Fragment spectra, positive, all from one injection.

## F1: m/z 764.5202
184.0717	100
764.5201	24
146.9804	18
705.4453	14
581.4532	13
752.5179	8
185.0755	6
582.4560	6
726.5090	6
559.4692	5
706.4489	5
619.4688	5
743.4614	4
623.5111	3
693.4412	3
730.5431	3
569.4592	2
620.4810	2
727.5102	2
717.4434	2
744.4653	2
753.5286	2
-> Best ion formula, uncertain: C43H75NO8P+. A better scan would help confirm this. Observed at 523 s.

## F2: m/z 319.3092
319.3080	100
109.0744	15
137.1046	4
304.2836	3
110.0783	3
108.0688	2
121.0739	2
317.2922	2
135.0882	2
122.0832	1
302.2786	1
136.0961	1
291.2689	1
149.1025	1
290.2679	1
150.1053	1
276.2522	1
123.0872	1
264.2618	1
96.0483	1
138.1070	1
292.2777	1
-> Best ion formula, uncertain: C21H39N2+. A better scan would help confirm this. Observed at 526 s.

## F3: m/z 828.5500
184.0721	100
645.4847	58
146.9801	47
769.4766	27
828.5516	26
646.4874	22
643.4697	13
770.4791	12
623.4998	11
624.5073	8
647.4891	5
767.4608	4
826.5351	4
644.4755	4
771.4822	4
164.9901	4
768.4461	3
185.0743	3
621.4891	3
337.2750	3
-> Best ion formula, uncertain: C46H80NNaO8P+. Likely class: Glycerophospholipids. Observed at 531 s.

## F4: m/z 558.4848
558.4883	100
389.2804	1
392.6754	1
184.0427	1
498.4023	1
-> Best ion formula, uncertain: C36H64NO3+. A better scan would help confirm this. Observed at 543 s.

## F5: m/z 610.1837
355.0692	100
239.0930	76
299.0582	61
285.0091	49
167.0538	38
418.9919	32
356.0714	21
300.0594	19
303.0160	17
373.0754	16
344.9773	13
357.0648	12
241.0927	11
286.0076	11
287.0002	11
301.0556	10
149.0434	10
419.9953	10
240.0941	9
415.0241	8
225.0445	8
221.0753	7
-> Likely siloxane background ion. A better scan would help confirm this. Observed at 590 s.

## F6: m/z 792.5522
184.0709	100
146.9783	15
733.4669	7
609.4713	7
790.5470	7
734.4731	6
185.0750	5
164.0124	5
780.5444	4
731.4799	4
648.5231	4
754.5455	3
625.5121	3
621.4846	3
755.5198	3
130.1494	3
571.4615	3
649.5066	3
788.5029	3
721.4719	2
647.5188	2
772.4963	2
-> C45H79NO8P+; most likely C45H78NO8P as [M+H]+. No structure assigned. Likely class: Glycerophospholipids. Observed at 592 s.

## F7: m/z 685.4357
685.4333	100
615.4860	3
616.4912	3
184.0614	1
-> Best ion formula, uncertain: C42H63NaO4P+. Another ion of the same compound would help confirm this. Observed at 594 s.

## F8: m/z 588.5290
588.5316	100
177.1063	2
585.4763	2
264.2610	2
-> The ion is C36H71NNaO3+. Another ion of the same compound would help confirm this. Observed at 598 s.

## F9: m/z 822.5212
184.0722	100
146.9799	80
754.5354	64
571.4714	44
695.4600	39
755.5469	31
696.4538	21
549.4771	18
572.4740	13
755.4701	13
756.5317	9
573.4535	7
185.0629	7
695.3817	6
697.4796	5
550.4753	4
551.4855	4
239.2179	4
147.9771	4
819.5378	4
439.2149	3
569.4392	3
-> C45H77NO10P+; most likely C45H76NO10P as [M+H]+. No structure assigned. Likely class: Glycerophospholipids. A better scan would help confirm this. Observed at 617 s.

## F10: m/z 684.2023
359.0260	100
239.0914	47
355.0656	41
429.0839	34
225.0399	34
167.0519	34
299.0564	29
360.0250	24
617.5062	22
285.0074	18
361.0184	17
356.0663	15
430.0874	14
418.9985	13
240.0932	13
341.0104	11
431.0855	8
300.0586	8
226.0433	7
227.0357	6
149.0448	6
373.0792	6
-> Likely siloxane background ion. Observed at 621 s.

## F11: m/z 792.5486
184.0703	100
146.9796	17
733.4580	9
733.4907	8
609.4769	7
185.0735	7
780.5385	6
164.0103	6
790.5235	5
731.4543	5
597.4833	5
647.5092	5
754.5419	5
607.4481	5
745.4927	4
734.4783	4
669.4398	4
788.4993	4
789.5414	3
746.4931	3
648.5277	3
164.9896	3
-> Fragments: 647.5092 C40H72O4P+, 164.0103 C4H7NO4P+. Best ion formula, uncertain: C45H79NO8P+. Likely class: Glycerophospholipids. Observed at 627 s.

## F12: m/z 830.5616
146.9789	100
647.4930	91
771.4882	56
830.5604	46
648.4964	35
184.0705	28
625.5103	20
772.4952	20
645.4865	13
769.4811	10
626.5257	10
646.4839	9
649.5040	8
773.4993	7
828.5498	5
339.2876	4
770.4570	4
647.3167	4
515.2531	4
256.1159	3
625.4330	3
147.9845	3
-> The ion is C46H82NNaO8P+. Likely class: Glycerophospholipids. Observed at 637 s.

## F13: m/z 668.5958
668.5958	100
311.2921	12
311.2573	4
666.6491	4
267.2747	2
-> Likely inorganic or metal-containing ion. A better scan would help confirm this. Observed at 642 s.

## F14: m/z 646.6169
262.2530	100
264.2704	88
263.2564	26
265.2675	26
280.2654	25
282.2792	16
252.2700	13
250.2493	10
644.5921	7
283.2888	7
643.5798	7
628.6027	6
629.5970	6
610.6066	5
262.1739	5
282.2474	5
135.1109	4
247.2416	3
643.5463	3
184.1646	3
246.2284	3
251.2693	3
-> Best ion formula, uncertain: C42H80NO3+. A better scan would help confirm this. Observed at 642 s.

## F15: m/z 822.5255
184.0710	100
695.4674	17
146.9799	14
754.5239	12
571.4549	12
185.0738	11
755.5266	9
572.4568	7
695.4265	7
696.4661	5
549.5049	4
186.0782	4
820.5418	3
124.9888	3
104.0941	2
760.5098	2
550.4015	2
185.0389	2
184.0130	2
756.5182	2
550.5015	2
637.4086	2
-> Main product ions: 695.4265 C38H64O9P+, 184.0710 C5H15NO4P+. C45H77NO10P+; most likely C45H76NO10P as [M+H]+. No structure assigned. Likely class: Glycerophospholipids. Observed at 653 s.

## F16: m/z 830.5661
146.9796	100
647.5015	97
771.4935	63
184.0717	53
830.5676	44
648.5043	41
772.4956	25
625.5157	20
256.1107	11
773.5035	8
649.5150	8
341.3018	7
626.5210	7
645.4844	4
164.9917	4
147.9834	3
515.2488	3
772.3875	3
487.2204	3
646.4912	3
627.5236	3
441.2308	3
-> C46H82NNaO8P+; most likely C46H82NO8P as [M+Na]+. No structure assigned. Likely class: Glycerophospholipids. Observed at 669 s.

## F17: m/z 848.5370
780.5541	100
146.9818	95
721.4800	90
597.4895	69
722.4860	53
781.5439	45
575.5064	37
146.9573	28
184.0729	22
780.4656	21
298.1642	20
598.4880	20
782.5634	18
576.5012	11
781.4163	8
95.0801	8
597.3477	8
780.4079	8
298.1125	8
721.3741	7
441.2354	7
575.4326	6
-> Best ion formula, uncertain: C45H80NNaO10P+. Another ion of the same compound would help confirm this. Observed at 670 s.

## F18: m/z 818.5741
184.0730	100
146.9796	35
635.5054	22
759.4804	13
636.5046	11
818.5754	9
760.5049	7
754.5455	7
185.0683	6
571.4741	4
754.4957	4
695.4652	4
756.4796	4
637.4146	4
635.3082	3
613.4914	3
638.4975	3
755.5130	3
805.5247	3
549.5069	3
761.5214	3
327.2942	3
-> Best ion formula, uncertain: C45H82NNaO8P+. Likely class: Glycerophospholipids. Observed at 673 s.

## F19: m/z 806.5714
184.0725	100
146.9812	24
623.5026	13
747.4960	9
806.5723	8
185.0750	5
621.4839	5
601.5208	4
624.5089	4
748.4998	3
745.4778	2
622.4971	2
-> Best ion formula, uncertain: C46H81NO8P+. A better scan would help confirm this. Observed at 684 s.

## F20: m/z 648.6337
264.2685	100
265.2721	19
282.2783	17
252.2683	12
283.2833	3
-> C42H82NO3+; most likely C42H81NO3 as [M+H]+. No structure assigned. Likely class: Sphingolipids. Observed at 687 s.

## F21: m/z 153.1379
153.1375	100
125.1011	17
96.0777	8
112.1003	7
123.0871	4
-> The ion is C9H17N2+. A better scan would help confirm this. Observed at 695 s.

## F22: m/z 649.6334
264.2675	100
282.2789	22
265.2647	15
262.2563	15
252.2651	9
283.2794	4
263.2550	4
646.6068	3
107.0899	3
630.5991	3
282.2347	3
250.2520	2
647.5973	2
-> A weak lead: Cer 42:2;O2, C42H81NO3, [M+H]+. What was isolated is the M+1 isotope of that ion. Observed at 696 s.

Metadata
Source given for the study: animalia
MS platform: maXis
Preparation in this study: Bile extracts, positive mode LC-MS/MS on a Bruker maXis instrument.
Material: bile
Method: positive mode LC-MS/MS, maXis
Project: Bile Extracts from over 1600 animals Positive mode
Keywords: Bile Acids, Animals, Bile Salts
Repository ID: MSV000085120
